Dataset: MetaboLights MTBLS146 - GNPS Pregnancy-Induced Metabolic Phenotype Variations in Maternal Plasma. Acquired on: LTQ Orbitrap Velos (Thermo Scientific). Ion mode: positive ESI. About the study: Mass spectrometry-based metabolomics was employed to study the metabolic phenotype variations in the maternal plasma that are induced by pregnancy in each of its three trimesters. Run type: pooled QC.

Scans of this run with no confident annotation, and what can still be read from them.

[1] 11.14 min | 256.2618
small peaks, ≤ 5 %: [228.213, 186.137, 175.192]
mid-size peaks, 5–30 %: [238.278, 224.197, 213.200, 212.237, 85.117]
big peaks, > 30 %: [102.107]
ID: Ion formula C16H34NO+; adduct and structure open. A better scan would help confirm this. Some main peaks are unassigned, so the spectrum may be mixed.

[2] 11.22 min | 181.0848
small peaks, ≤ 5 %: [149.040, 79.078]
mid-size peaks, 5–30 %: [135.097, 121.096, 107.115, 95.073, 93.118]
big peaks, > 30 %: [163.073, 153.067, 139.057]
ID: Ion formula probably C10H13O3+. A better scan would help confirm this. Some main peaks are unassigned, so the spectrum may be mixed.

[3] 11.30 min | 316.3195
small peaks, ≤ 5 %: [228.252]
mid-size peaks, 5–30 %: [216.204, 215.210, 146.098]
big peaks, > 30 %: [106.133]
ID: Ion formula probably C19H42NO2+. A better scan would help confirm this. Some main peaks are unassigned, so the spectrum may be mixed.

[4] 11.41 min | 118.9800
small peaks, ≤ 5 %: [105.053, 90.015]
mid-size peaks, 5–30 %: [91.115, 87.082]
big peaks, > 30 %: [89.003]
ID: Likely inorganic or metal-containing ion. A better scan would help confirm this.

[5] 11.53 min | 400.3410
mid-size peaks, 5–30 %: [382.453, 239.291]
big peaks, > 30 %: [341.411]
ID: Ion formula probably C23H46NO4+. A better scan would help confirm this. Some main peaks are unassigned, so the spectrum may be mixed.

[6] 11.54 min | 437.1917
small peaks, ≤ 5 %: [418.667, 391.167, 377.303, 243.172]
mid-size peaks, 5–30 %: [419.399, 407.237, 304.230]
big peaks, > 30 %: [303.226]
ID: Ion formula probably C24H30NaO6+. Another ion of the same compound would help confirm this. Some main peaks are unassigned, so the spectrum may be mixed.

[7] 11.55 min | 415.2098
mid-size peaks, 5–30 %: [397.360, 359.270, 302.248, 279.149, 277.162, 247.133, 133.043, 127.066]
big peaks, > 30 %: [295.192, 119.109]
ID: Ion formula probably C24H31O6+. A better scan would help confirm this. Some main peaks are unassigned, so the spectrum may be mixed.

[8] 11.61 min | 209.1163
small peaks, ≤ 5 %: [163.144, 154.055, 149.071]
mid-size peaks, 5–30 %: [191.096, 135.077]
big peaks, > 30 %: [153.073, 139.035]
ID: Ion formula C12H17O3+; adduct and structure open. A better scan would help confirm this. Some main peaks are unassigned, so the spectrum may be mixed.

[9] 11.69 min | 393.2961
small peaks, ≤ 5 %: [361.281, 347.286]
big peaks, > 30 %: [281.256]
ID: Ion formula probably C22H42NaO4+. Another ion of the same compound would help confirm this. Some main peaks are unassigned, so the spectrum may be mixed.

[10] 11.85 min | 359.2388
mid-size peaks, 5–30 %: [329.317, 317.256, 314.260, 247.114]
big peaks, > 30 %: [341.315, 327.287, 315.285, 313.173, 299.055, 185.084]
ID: Likely siloxane background ion. A better scan would help confirm this.

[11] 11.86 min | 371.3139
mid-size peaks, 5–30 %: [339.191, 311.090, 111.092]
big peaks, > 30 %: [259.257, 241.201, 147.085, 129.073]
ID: Ion formula probably C22H43O4+. A better scan would help confirm this. Some main peaks are unassigned, so the spectrum may be mixed.

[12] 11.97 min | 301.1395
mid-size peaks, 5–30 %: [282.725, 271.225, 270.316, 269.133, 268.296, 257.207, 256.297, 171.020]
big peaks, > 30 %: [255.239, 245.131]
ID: Ion formula C16H22NaO4+; adduct and structure open. Another ion of the same compound would help confirm this. Some main peaks are unassigned, so the spectrum may be mixed.

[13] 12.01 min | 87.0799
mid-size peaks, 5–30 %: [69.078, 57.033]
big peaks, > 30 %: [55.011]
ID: Ion formula probably C5H11O+. A better scan would help confirm this. Some main peaks are unassigned, so the spectrum may be mixed.

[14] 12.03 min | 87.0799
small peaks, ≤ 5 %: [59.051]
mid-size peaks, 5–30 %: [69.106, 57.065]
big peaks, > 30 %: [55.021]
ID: Ion formula probably C5H11O+. A better scan would help confirm this. Some main peaks are unassigned, so the spectrum may be mixed.

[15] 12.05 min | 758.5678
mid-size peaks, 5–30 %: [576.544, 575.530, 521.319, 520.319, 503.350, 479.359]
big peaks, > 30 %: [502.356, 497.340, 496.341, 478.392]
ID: Probably PC 34:2, C42H80NO8P, as [M+H]+. A better scan would help confirm this.
Assigned peaks: 478.392 = C29H52NO4+; 496.341 = C24H51NO7P+; 497.340 = C28H50O5P+; 503.350 = C27H52O6P+; 576.544 = C34H75NO3P+
